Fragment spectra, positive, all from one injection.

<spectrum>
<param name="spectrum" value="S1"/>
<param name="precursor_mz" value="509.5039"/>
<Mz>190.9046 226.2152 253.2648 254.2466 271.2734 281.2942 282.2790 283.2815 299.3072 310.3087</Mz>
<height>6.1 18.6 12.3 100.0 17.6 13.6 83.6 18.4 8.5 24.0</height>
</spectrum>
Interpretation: [M+H]+ of C32H64N2O2; a weak lead is N-[2-(tetradecanoylamino)ethyl]hexadecanamide, CCCCCCCCCCCCCCCC(=O)NCCNC(=O)CCCCCCCCCCCCC or something close to it. Class: Fatty Acyls. (p = 0.50). RT = 11.2 min.
Annotated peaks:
310.3087: C20H40NO+
299.3072: C18H39N2O+
282.2790: C18H36NO+
281.2942: C18H37N2+
271.2734: C16H35N2O+
254.2466: C16H32NO+
253.2648: C16H33N2+
226.2152: C14H28NO+
Ranked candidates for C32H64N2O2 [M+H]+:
N-[2-(tetradecanoylamino)ethyl]hexadecanamide, CCCCCCCCCCCCCCCC(=O)NCCNC(=O)CCCCCCCCCCCCC: 0.50
something else: 0.50

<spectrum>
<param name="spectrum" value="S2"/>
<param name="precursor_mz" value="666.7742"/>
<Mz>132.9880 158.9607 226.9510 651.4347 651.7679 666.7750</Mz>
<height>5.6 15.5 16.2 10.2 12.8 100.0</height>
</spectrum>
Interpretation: Likely inorganic or metal-containing ion. (p = 0.80). RT = 11.6 min

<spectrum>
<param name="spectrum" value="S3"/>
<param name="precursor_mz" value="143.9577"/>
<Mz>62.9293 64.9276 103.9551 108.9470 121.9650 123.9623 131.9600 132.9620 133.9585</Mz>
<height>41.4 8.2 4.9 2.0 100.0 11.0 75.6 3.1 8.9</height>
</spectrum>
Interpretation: Likely inorganic or metal-containing ion. (p = 0.80). RT = 11.4 min

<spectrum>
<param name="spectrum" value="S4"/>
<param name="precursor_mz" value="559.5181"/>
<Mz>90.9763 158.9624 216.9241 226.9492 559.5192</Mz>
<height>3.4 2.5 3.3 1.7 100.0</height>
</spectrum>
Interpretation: Ion formula C34H68N2NaO2+; adduct and structure open. Another ion of the same compound would help confirm this. RT = 11.9 min

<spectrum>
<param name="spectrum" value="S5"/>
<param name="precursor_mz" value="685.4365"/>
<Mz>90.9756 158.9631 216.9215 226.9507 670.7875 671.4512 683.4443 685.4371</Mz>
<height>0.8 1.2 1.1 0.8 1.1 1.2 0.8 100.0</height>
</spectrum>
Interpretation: Best ion formula, uncertain: C42H63NaO4P+. Another ion of the same compound would help confirm this. RT = 11.8 min

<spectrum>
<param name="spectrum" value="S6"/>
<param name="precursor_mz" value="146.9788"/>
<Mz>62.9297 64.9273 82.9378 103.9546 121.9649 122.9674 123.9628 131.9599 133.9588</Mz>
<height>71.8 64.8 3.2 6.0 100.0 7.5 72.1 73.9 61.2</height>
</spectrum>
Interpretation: Likely inorganic or metal-containing ion. (p = 0.80). RT = 11.5 min

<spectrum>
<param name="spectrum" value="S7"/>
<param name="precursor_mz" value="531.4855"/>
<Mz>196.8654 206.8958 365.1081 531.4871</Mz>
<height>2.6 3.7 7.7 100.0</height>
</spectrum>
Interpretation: Ion formula C32H64N2NaO2+; adduct and structure open. Another ion of the same compound would help confirm this. RT = 11.2 min

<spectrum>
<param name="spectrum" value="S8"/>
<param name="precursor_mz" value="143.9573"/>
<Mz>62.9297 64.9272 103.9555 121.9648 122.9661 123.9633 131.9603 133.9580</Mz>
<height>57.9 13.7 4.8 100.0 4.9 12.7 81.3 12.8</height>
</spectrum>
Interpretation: Likely inorganic or metal-containing ion. (p = 0.80). RT = 11.1 min

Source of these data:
Source given for the study: food metagenome
Mass spectrometer: maXis
Sample metadata: material: food; extract: ethanol-water; method: C18 reverse phase, positive ESI, maXis Impact HD
Dataset: GFOP - Food - Plate1-26;28
